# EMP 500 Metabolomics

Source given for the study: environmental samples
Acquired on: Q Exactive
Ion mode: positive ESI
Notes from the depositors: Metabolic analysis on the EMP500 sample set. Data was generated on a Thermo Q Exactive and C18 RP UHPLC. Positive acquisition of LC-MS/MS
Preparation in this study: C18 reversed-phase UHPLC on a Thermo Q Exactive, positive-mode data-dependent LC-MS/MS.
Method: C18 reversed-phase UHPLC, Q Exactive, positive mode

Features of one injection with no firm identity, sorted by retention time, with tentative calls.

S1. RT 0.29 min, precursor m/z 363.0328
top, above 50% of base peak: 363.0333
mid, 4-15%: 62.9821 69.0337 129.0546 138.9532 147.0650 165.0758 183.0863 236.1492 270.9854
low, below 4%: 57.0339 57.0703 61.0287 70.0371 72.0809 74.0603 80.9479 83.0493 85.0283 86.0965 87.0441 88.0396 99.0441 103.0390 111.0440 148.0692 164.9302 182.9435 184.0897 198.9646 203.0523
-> Small ions: 99.0441 C5H7O2+, 88.0396 C3H6NO2+, 87.0441 C4H7O2+, 86.0965 C5H12N+, 85.0283 C4H5O2+, 83.0493 C5H7O+, 72.0809 C4H10N+, 69.0337 C4H5O+, 61.0287 C2H5O2+, 57.0703 C4H9+, 57.0339 C3H5O+. Formula: undetermined. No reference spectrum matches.

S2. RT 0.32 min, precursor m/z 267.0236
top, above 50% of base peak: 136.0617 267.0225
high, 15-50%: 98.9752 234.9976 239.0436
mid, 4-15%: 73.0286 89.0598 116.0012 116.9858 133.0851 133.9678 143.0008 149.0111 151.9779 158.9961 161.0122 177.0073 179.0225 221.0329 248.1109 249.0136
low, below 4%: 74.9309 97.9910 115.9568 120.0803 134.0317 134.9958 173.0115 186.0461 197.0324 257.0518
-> Precursor loses H2O to 249.0136, CH4O to 234.9976. Small ions: 73.0286 C3H5O2+. Formula: undetermined. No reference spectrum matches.

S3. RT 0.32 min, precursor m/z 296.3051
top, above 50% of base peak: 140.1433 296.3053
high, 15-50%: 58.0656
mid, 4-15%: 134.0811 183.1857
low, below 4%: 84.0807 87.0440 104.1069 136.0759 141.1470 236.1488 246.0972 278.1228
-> Tentative composition C18H38N3+. Estimated probability 0.68.
Peaks: 296.3053: C18H38N3+ (precursor) | 183.1857: C11H23N2+ | 140.1433: C9H18N+ | 58.0656: C3H8N+

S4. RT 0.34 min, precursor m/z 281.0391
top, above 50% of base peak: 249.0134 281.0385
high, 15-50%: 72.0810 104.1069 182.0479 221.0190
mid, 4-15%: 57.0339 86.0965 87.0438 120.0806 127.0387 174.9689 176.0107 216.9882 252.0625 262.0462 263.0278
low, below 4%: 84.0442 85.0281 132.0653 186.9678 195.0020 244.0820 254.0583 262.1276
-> Tentative composition C7H15NaO8P+. Estimated probability 0.57.
Peaks: 281.0385: C7H15NaO8P+ (precursor) | 263.0278: C7H13NaO7P+ | 249.0134: C6H11NaO7P+ | 221.0190: C5H11NaO6P+ | 127.0387: C6H7O3+ | 87.0438: C4H7O2+ | 85.0281: C4H5O2+ | 57.0339: C3H5O+

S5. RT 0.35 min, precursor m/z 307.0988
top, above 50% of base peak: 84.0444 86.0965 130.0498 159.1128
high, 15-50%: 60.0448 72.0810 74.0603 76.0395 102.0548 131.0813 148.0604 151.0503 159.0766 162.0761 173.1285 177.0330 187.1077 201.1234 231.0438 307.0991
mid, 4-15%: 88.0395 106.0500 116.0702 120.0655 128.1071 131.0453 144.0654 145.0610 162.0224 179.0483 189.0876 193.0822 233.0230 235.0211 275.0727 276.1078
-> Precursor loses CH4O to 275.0727. Small ions: 106.0500 C3H8NO3+, 102.0548 C4H8NO2+, 88.0395 C3H6NO2+, 86.0965 C5H12N+, 84.0444 C4H6NO+, 76.0395 C2H6NO2+, 74.0603 C3H8NO+, 72.0810 C4H10N+, 60.0448 C2H6NO+. Formula: undetermined. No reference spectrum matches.

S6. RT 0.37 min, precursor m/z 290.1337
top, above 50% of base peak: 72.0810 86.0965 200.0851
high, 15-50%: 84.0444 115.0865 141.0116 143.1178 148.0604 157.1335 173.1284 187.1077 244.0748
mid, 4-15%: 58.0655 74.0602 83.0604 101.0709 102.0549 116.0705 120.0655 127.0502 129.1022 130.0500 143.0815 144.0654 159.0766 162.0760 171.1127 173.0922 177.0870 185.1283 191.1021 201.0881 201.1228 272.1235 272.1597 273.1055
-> C11H20N3O6+; most likely C11H19N3O6 as [M+H]+. No structure assigned. Likely class: Carboxylic acids and derivatives. Estimated probability 0.99.
Peaks: 272.1235: C11H18N3O5+ | 201.1228: C9H17N2O3+ | 191.1021: C7H15N2O4+ | 187.1077: C8H15N2O3+ | 185.1283: C9H17N2O2+ | 177.0870: C6H13N2O4+ | 173.1284: C8H17N2O2+ | 173.0922: C7H13N2O3+ | 171.1127: C8H15N2O2+ | 162.0760: C6H12NO4+ | 159.0766: C6H11N2O3+ | 157.1335: C8H17N2O+ | 148.0604: C5H10NO4+ | 144.0654: C6H10NO3+ | 143.1178: C7H15N2O+ | 143.0815: C6H11N2O2+ | 130.0500: C5H8NO3+ | 129.1022: C6H13N2O+ | 127.0502: C5H7N2O2+ | 120.0655: C4H10NO3+ | 116.0705: C5H10NO2+ | 115.0865: C5H11N2O+ | 102.0549: C4H8NO2+ | 101.0709: C4H9N2O+ | 86.0965: C5H12N+ | 84.0444: C4H6NO+ | 83.0604: C4H7N2+ | 74.0602: C3H8NO+ | 72.0810: C4H10N+ | 58.0655: C3H8N+

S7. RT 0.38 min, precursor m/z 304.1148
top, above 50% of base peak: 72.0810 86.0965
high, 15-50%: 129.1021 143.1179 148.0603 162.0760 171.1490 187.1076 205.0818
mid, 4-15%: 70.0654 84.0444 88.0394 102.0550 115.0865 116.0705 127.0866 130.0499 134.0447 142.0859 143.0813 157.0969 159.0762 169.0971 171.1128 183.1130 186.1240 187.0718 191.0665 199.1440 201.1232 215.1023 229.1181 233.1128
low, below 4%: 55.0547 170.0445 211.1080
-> Small ions: 130.0499 C5H8NO3+, 116.0705 C5H10NO2+, 115.0865 C5H11N2O+, 102.0550 C4H8NO2+, 86.0965 C5H12N+, 84.0444 C4H6NO+, 72.0810 C4H10N+, 70.0654 C4H8N+. Formula: undetermined. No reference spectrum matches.

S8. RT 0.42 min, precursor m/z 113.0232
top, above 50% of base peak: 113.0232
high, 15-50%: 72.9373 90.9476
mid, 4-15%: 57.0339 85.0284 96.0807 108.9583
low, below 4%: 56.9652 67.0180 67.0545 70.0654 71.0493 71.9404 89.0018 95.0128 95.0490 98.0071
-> Tentative composition C5H5O3+.

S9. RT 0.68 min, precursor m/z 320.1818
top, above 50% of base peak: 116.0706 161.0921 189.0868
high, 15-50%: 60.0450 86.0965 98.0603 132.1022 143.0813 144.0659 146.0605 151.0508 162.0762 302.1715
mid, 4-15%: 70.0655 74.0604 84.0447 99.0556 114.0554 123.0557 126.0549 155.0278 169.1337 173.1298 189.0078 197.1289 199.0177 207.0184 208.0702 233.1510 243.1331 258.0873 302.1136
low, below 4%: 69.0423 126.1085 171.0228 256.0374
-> Precursor loses H2O to 302.1715. Tentative formulas, best first: C13H26N3O6+, score 0.63. The first would be C13H25N3O6 as [M+H]+. Under C13H26N3O6+: main product ions: 302.1715 C13H24N3O5+, 243.1331 C11H19N2O4+, 197.1289 C10H17N2O2+, 189.0868 C7H13N2O4+, 169.1337 C9H17N2O+, 162.0762 C6H12NO4+, 161.0921 C6H13N2O3+, 151.0508 C7H7N2O2+, 146.0605 C9H8NO+, 144.0659 C6H10NO3+, 143.0813 C6H11N2O2+, 132.1022 C6H14NO2+, 126.0549 C6H8NO2+, 123.0557 C6H7N2O+, 116.0706 C5H10NO2+, 114.0554 C5H8NO2+, 99.0556 C4H7N2O+, 98.0603 C5H8NO+, 86.0965 C5H12N+, 84.0447 C4H6NO+, 74.0604 C3H8NO+, 70.0655 C4H8N+, 60.0450 C2H6NO+. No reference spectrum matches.

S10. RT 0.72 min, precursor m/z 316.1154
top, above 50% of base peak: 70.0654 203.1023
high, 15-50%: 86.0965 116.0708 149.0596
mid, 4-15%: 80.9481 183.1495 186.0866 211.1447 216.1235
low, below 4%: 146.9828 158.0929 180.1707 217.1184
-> Small ions: 116.0708 C5H10NO2+, 86.0965 C5H12N+, 70.0654 C4H8N+. Formula: undetermined. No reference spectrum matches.

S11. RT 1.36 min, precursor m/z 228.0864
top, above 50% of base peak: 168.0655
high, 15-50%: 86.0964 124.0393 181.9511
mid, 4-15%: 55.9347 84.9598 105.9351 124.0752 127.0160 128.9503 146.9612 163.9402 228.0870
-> Tentative composition C10H14NO5+. Estimated probability 0.74.
Peaks: 228.0870: C10H14NO5+ (precursor) | 168.0655: C8H10NO3+ | 124.0752: C7H10NO+ | 124.0393: C6H6NO2+

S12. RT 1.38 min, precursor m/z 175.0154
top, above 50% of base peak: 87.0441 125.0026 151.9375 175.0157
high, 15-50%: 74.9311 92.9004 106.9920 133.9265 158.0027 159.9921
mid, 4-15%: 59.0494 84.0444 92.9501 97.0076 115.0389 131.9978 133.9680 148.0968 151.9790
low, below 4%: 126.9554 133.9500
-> Small ions: 115.0389 C5H7O3+, 87.0441 C4H7O2+, 84.0444 C4H6NO+, 59.0494 C3H7O+. Formula: undetermined. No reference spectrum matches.

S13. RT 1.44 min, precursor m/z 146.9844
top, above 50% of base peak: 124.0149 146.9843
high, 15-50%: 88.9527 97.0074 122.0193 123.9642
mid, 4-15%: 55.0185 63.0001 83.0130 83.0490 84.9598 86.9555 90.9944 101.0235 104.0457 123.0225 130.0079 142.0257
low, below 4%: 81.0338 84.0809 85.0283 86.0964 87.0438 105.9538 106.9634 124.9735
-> Small ions: 83.0130 C4H3O2+, 55.0185 C3H3O+. Formula: undetermined. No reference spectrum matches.

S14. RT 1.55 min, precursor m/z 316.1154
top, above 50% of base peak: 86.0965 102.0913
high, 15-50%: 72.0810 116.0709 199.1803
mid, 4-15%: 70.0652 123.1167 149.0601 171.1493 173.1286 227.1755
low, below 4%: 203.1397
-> Small ions: 171.1493 C9H19N2O+, 123.1167 C9H15+, 116.0709 C5H10NO2+, 86.0965 C5H12N+, 72.0810 C4H10N+, 70.0652 C4H8N+. Formula: undetermined. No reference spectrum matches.

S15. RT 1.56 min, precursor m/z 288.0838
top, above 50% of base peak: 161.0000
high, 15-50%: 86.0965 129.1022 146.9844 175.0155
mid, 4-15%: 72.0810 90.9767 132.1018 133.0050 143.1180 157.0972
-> Small ions: 143.1180 C7H15N2O+, 86.0965 C5H12N+, 72.0810 C4H10N+. Formula: undetermined. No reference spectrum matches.
